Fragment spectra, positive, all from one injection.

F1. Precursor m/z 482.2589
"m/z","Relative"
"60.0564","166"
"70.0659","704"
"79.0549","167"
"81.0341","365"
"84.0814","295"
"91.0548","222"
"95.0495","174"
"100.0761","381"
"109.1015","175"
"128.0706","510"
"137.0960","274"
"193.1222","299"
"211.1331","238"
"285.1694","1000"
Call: Fragments with one fitting formula: 137.0960 C9H13O+, 128.0706 C6H10NO2+, 109.1015 C8H13+, 100.0761 C5H10NO+, 95.0495 C6H7O+, 91.0548 C7H7+. Energy setting: 27.5.

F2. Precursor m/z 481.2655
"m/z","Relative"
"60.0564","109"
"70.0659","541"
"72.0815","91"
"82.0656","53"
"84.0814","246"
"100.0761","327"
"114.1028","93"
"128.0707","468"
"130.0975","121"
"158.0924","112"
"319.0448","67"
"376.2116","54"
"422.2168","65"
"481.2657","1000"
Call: Fragments with one fitting formula: 158.0924 C6H12N3O2+, 130.0975 C5H12N3O+, 128.0707 C6H10NO2+, 114.1028 C5H12N3+, 100.0761 C5H10NO+, 82.0656 C5H8N+. Energy setting: 27.5.

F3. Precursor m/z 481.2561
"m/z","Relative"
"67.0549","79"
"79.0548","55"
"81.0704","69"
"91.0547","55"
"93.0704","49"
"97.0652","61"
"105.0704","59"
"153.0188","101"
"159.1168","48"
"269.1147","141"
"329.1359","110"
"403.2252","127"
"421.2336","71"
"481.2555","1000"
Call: Fragments with one fitting formula: 159.1168 C12H15+, 105.0704 C8H9+, 97.0652 C6H9O+, 93.0704 C7H9+, 91.0547 C7H7+, 81.0704 C6H9+, 79.0548 C6H7+. Energy setting: 27.5.

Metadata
Source given for the study: Liriodendron chinense
Instrument: Q Exactive
Title: Reference metabolome of Liriodendron chinense, several tissues, redundant spectra removed
